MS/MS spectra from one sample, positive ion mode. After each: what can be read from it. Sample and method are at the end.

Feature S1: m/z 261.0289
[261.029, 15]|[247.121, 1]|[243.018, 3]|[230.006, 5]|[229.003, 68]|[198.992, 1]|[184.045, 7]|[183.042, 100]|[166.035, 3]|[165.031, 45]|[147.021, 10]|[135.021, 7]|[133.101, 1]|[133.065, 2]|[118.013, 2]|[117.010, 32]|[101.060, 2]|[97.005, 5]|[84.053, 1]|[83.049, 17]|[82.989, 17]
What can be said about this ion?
Probably not a sample metabolite as such: calcium adduct ion, CaC8H13O7+. (p = 0.67). Retention time: 373 s.

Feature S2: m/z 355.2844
[316.194, 15]|[315.190, 100]|[299.257, 30] [C18H35O3+ (loss of C3H4O)]|[245.227, 15] [C18H29+]|[227.128, 18] [C12H19O4+]|[149.135, 13]|[144.063, 20]|[141.127, 17] [C9H17O+]|[135.117, 20]|[127.112, 35] [C8H15O+]|[123.117, 26]|[121.101, 32]|[121.065, 24] [C8H9O+]|[111.117, 23] [C8H15+]|[109.101, 52] [C8H13+]|[107.085, 17] [C8H11+]|[97.101, 43] [C7H13+]|[95.086, 62] [C7H11+]|[93.070, 22] [C7H9+]|[89.060, 21]|[83.086, 45] [C6H11+]|[81.070, 52] [C6H9+]
Which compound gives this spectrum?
Composition C21H39O4+; not identified further. (p = 0.98). Retention time: 374 s.

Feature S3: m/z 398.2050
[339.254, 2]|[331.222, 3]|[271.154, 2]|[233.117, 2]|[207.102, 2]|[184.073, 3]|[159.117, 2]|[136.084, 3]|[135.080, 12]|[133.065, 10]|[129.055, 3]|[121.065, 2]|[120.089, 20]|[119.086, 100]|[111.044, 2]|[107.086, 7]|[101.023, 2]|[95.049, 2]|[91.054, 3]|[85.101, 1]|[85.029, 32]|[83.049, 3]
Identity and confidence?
Tentative composition C24H29O5+. The selected precursor is its M+1 isotope peak. (p = 0.67). Retention time: 373 s.

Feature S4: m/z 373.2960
[356.294, 27]|[355.285, 100] [C21H39O4+ (loss of H2O)]|[300.261, 14]|[299.258, 61] [C18H35O3+ (loss of C3H6O2)]|[263.237, 22] [C18H31O+]|[255.232, 18] [C16H31O2+]|[251.201, 31]|[245.226, 18] [C18H29+]|[149.133, 16] [C11H17+]|[147.117, 15] [C11H15+]|[135.117, 17]|[123.117, 25]|[121.101, 26]|[111.117, 31] [C8H15+]|[109.101, 46] [C8H13+]|[107.086, 15] [C8H11+]|[99.080, 42] [C6H11O+]|[97.101, 67] [C7H13+]|[95.086, 64] [C7H11+]|[85.029, 42] [C4H5O2+]|[83.086, 66] [C6H11+]|[81.070, 53] [C6H9+]
What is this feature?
C21H41O5+; most likely C21H40O5 as [M+H]+. No structure assigned. (p = 0.98). Retention time: 371 s.

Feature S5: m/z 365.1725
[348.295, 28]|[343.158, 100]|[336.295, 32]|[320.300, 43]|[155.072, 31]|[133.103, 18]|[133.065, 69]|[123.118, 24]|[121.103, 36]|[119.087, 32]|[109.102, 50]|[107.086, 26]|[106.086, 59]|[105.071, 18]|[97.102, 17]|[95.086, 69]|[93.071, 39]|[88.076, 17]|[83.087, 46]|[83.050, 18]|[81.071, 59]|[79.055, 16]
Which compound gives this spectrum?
Small ions: 107.086 C8H11+, 106.086 C4H12NO2+, 105.071 C8H9+, 97.102 C7H13+, 95.086 C7H11+, 88.076 C4H10NO+, 83.050 C5H7O+, 79.055 C6H7+. Retention time: 363 s.

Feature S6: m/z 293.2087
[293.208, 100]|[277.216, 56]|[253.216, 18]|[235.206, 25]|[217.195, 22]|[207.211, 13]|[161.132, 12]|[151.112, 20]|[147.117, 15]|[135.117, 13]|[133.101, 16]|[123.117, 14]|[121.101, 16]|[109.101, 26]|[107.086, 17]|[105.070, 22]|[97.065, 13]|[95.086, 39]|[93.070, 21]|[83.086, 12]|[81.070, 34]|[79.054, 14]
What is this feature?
Small ions: 109.101 C8H13+, 95.086 C7H11+, 93.070 C7H9+, 83.086 C6H11+, 81.070 C6H9+, 79.054 C6H7+. Retention time: 374 s.

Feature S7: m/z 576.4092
[576.410, 7] [C30H58NO9+ (precursor)]|[560.393, 4]|[559.384, 13] [C30H55O9+ (loss of NH3)]|[447.355, 7]|[447.266, 10]|[321.242, 12]|[278.223, 7]|[277.216, 37] [C18H29O2+]|[275.161, 15]|[233.190, 23] [C16H25O+]|[209.120, 9]|[177.112, 22] [C8H17O4+]|[165.091, 22] [C10H13O2+]|[163.113, 6]|[147.082, 9]|[133.086, 71] [C6H13O3+]|[131.072, 4]|[123.042, 13]|[121.065, 23] [C8H9O+]|[93.071, 4] [C7H9+]|[89.060, 100] [C4H9O2+]|[87.044, 16] [C4H7O2+]
What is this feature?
Tentatively Anapoe-X-114, CC(C)(C)CC(C)(C)c1ccc(OCCOCCOCCOCCOCCOCCOCCOCCO)cc1 (C30H54O9, [M+NH4]+). (p = 0.51). Retention time: 366 s.
Ranked candidates for C30H54O9 [M+NH4]+: 0.51 Anapoe-X-114, CC(C)(C)CC(C)(C)c1ccc(OCCOCCOCCOCCOCCOCCOCCOCCO)cc1 | 0.11 CCCCCCCCc1ccc(OCCOCCOCCOCCOCCOCCOCCOCCO)cc1 | 0.38 other

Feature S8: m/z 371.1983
[371.198, 100] [C19H32O5P+ (precursor)]|[355.285, 9]|[299.257, 5]|[216.087, 6]|[215.083, 43] [C10H16O3P+]|[211.052, 5] [C10H12O3P+]|[165.031, 5] [C5H10O4P+]|[160.024, 7]|[159.021, 97] [C6H8O3P+]|[147.117, 6] [C11H15+]|[123.117, 4]|[120.057, 3]|[111.117, 3]|[109.101, 4] [C8H13+]|[101.060, 15] [C5H9O2+]|[97.101, 6] [C7H13+]|[95.086, 7] [C7H11+]|[95.049, 3]|[85.028, 9] [C4H5O2+]|[83.086, 5] [C6H11+]|[83.049, 24] [C5H7O+]|[81.070, 5] [C6H9+]
What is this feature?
C19H32O5P+; most likely C19H31O5P as [M+H]+. No structure assigned. (p = 0.77). Retention time: 367 s.
Ranked candidates for C19H31O5P [M+H]+: 0.20 CC(C)(C)c1ccc(OP2OCC(CO)(CO)CO2)c(C(C)(C)C)c1 (in silico) | 0.80 other

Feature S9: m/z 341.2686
[341.266, 8] [C20H37O4+ (precursor)]|[326.305, 5]|[324.290, 3]|[296.089, 4]|[295.085, 27]|[277.074, 13]|[233.059, 6]|[163.076, 87] [C10H11O2+]|[135.117, 4]|[123.117, 6]|[121.101, 6]|[118.058, 7]|[117.055, 100] [C5H9O3+]|[109.101, 10] [C8H13+]|[107.086, 3]|[106.050, 4]|[105.034, 55] [C7H5O+]|[97.101, 6] [C7H13+]|[95.086, 16] [C7H11+]|[84.081, 7]|[83.086, 7] [C6H11+]|[81.070, 13] [C6H9+]
Annotation?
C20H37O4+; most likely C20H36O4 as [M+H]+. No structure assigned. (p = 0.76). Retention time: 369 s.

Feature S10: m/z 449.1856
[449.185, 7] [C20H35O7P2+ (precursor)]|[417.159, 9] [C19H31O6P2+ (loss of CH4O)]|[361.097, 6] [C15H23O6P2+ (loss of C5H12O)]|[244.022, 4]|[243.018, 56] [C6H13O6P2+]|[239.201, 4]|[215.083, 3]|[213.008, 9] [C5H11O5P2+]|[211.052, 3]|[210.992, 3]|[179.047, 6] [C6H12O4P+]|[165.031, 36] [C5H10O4P+]|[159.021, 6] [C6H8O3P+]|[149.036, 8] [C5H10O3P+]|[147.117, 3]|[147.080, 3]|[147.021, 31] [C5H8O3P+]|[119.086, 11] [C9H11+]|[118.013, 4]|[117.010, 100]|[97.005, 13] [CH6O3P+]|[83.049, 39] [C5H7O+]
What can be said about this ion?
Tentative composition C20H35O7P2+. (p = 0.58). Retention time: 372 s.

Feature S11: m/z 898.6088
[898.611, 6] [C45H88NO16+ (precursor)]|[447.348, 7] [C28H47O4+]|[335.257, 4]|[315.191, 5]|[292.235, 4]|[291.231, 24] [C19H31O2+]|[273.222, 4] [C19H29O+]|[248.213, 4]|[247.205, 20] [C17H27O+]|[177.112, 20] [C8H17O4+]|[175.097, 8] [C8H15O4+]|[165.091, 6] [C10H13O2+]|[149.096, 5] [C10H13O+]|[147.080, 10] [C10H11O+]|[135.081, 4]|[133.086, 65] [C6H13O3+]|[131.070, 13] [C6H11O3+]|[121.065, 11] [C8H9O+]|[117.091, 4] [C6H13O2+]|[89.060, 100] [C4H9O2+]|[87.044, 34] [C4H7O2+]|[85.101, 16] [C6H13+]
Annotation?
Tentatively CCCCCCCCCc1ccc(OCCOCCOCCOCCOCCOCCOCCOCCOCCOCCOCCOCCOCCOCCOCCO)cc1 or a related isomer (C45H84O16, [M+NH4]+). (p = 0.52). Retention time: 374 s.
Ranked candidates for C45H84O16 [M+NH4]+: 0.39 CCCCCCCCCc1ccc(OCCOCCOCCOCCOCCOCCOCCOCCOCCOCCOCCOCCOCCOCCOCCO)cc1 | 0.04 CCC(C)CCC(CC)c1ccc(OCCOCCOCCOCCOCCOCCOCCOCCOCCOCCOCCOCCOCCOCCOCCO)cc1 | 0.57 other

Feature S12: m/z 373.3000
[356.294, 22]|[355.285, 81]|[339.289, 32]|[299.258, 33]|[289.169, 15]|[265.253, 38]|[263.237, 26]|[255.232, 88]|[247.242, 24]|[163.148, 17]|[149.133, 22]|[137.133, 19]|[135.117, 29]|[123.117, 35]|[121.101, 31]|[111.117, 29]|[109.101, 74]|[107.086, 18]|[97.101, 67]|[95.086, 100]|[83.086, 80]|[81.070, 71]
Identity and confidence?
Small ions: 163.148 C12H19+, 149.133 C11H17+, 137.133 C10H17+, 111.117 C8H15+, 109.101 C8H13+, 107.086 C8H11+, 97.101 C7H13+, 95.086 C7H11+, 83.086 C6H11+, 81.070 C6H9+. Retention time: 365 s.

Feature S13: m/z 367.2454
[367.246, 100] [C19H36NaO5+ (precursor)]|[324.331, 1]|[308.300, 1]|[283.267, 1]|[161.134, 1]|[147.117, 1] [C11H15+]|[145.103, 1]|[135.118, 1]|[133.066, 1]|[123.118, 1]|[121.103, 1]|[119.085, 1] [C9H11+]|[116.108, 1]|[109.101, 1] [C8H13+]|[107.086, 1] [C8H11+]|[105.071, 1]|[95.086, 3] [C7H11+]|[93.071, 1] [C7H9+]|[89.061, 1]|[85.102, 1] [C6H13+]|[83.087, 1] [C6H11+]|[81.070, 2] [C6H9+]
Best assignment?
Tentative composition C19H36NaO5+. This ion alone may not settle the call. (p = 0.87). Retention time: 369 s.

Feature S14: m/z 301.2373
[284.294, 32]|[283.282, 36]|[283.227, 29] [C17H31O3+ (loss of H2O)]|[282.279, 82]|[252.268, 13]|[209.190, 50] [C14H25O+ (loss of C3H8O3)]|[192.183, 19]|[191.179, 100] [C14H23+]|[149.133, 21] [C11H17+]|[135.117, 69]|[123.117, 19]|[121.101, 93]|[111.117, 13] [C8H15+]|[109.101, 65] [C8H13+]|[107.086, 33] [C8H11+]|[97.101, 28] [C7H13+]|[97.065, 23] [C6H9O+]|[95.086, 58] [C7H11+]|[93.070, 32] [C7H9+]|[83.086, 37] [C6H11+]|[81.070, 45] [C6H9+]|[79.054, 19] [C6H7+]
Identity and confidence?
A weak lead: MG 14:1, C17H32O4, [M+H]+. (p = 0.57). Retention time: 365 s.

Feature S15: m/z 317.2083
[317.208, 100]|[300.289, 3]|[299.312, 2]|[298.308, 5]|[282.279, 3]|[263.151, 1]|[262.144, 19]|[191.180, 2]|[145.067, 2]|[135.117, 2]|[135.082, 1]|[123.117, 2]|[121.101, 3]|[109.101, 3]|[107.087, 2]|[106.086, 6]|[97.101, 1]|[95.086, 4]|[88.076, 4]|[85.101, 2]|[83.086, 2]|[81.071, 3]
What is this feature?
Tentative composition C18H30NaO3+. This scan alone may not settle the call. Retention time: 368 s.

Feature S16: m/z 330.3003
[330.300, 100] [C19H40NO3+ (precursor)]|[312.289, 22] [C19H38NO2+ (loss of H2O)]|[300.289, 16] [C18H38NO2+ (loss of CH2O)]|[295.282, 6]|[294.278, 21] [C19H36NO+ (loss of 2 H2O)]|[284.294, 56] [C18H38NO+ (loss of CH2O2)]|[283.282, 12]|[282.279, 36] [C18H36NO+ (loss of CH4O2)]|[270.278, 7] [C17H36NO+ (loss of C2H4O2)]|[264.269, 9] [C18H34N+ (loss of CH6O3)]|[130.086, 8] [C6H12NO2+]|[122.081, 12] [C4H12NO3+]|[118.086, 6] [C5H12NO2+]|[117.055, 14] [C5H9O3+]|[109.101, 7] [C8H13+]|[97.101, 7] [C7H13+]|[95.086, 13] [C7H11+]|[88.076, 19] [C4H10NO+]|[86.060, 13] [C4H8NO+]|[85.102, 5] [C6H13+]|[81.070, 11] [C6H9+]|[75.064, 34]
Identity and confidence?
Tentative composition C19H40NO3+. (p = 0.74). Retention time: 371 s.

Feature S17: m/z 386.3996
[369.393, 35]|[368.389, 100] [C24H50NO+ (loss of H2O)]|[353.269, 11]|[350.379, 14] [C24H48N+ (loss of 2 H2O)]|[339.383, 6]|[338.378, 21] [C23H48N+ (loss of CH4O2)]|[331.130, 17]|[327.253, 9]|[269.252, 9]|[268.264, 12]|[175.016, 10]|[142.124, 6]|[129.091, 15] [C7H13O2+]|[123.117, 8]|[121.101, 6]|[109.101, 13] [C8H13+]|[97.101, 11] [C7H13+]|[95.086, 22] [C7H11+]|[85.101, 8] [C6H13+]|[85.029, 100]|[83.086, 10] [C6H11+]|[81.070, 21] [C6H9+]
What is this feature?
C24H52NO2+; most likely C24H51NO2 as [M+H]+. No structure assigned. (p = 0.91). Retention time: 369 s.

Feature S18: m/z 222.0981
[222.098, 20] [C9H20NOS2+ (precursor)]|[204.088, 11] [C9H18NS2+ (loss of H2O)]|[200.972, 12]|[179.107, 13]|[177.957, 8]|[173.119, 13]|[172.116, 99] [C9H18NS+ (loss of H2OS)]|[166.058, 6]|[165.055, 17]|[162.100, 7]|[161.096, 20]|[159.969, 8]|[155.975, 12]|[137.060, 5]|[121.101, 7]|[117.057, 5]|[116.053, 100] [C5H10NS+]|[113.964, 7]|[109.101, 7] [C8H13+]|[95.086, 9] [C7H11+]|[89.042, 6] [C4H9S+]|[81.070, 11] [C6H9+]
Annotation?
Tentative composition C9H20NOS2+. The call may need more than this one scan. (p = 0.81). Retention time: 363 s.
Ranked candidates for C9H19NOS2 [M+H]+: 0.42 hydroxy N,N-dibutylcarbamodithioate, CCCCN(CCCC)C(=S)SO | 0.58 other

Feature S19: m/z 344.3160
[344.316, 100] [C20H42NO3+ (precursor)]|[328.321, 54]|[326.305, 26] [C20H40NO2+ (loss of H2O)]|[314.305, 11] [C19H40NO2+ (loss of CH2O)]|[310.310, 57]|[308.294, 20] [C20H38NO+ (loss of 2 H2O)]|[298.310, 10] [C19H40NO+ (loss of CH2O2)]|[296.294, 33] [C19H38NO+ (loss of CH4O2)]|[284.294, 12] [C18H38NO+ (loss of C2H4O2)]|[280.304, 11]|[239.201, 20]|[164.079, 12]|[163.075, 9]|[109.101, 15] [C8H13+]|[105.035, 10]|[97.101, 13] [C7H13+]|[95.086, 29] [C7H11+]|[86.060, 12] [C4H8NO+]|[84.081, 11] [C5H10N+]|[83.086, 17] [C6H11+]|[81.070, 21] [C6H9+]|[75.064, 28]
Which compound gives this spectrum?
Composition C20H42NO3+; not identified further. (p = 1.00). Retention time: 372 s.

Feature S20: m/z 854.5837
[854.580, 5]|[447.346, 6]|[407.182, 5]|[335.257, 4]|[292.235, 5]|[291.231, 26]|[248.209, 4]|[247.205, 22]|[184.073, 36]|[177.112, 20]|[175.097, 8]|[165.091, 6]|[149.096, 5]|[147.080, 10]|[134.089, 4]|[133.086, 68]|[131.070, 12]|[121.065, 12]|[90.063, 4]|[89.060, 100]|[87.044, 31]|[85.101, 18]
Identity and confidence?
Small ions: 89.060 C4H9O2+, 87.044 C4H7O2+, 85.101 C6H13+. Retention time: 375 s.

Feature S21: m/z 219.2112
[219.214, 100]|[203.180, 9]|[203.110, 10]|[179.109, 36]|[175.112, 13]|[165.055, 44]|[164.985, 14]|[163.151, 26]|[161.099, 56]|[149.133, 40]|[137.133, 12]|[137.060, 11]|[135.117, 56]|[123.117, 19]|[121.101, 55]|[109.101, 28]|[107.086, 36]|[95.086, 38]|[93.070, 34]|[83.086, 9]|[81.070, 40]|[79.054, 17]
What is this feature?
Small ions: 149.133 C11H17+, 137.133 C10H17+, 109.101 C8H13+, 107.086 C8H11+, 95.086 C7H11+, 93.070 C7H9+, 83.086 C6H11+, 81.070 C6H9+, 79.054 C6H7+. Retention time: 361 s.

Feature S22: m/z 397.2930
[397.294, 100] [C21H42NaO5+ (precursor)]|[379.313, 1]|[343.131, 18]|[329.200, 2]|[311.189, 2]|[296.294, 3]|[287.068, 5]|[283.110, 1]|[235.148, 2]|[227.047, 2]|[184.073, 2]|[175.015, 1]|[135.080, 2]|[133.065, 5] [C9H9O+]|[129.055, 1]|[120.089, 4]|[119.086, 61] [C9H11+]|[113.060, 1]|[111.044, 2]|[107.086, 2]|[91.054, 2]|[83.049, 7] [C5H7O+]
Which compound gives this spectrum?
A weak lead: MG 18:0;O, C21H42O5, [M+Na]+. This ion alone may not settle the call. (p = 0.63). Retention time: 360 s.

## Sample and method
Listed for the study as a whole: Homo sapiens, Propionibacterium acnes
Instrument: Q Exactive
Preparation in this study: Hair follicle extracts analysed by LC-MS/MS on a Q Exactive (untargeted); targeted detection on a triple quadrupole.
Project: hair follicles propimycin detection
MassIVE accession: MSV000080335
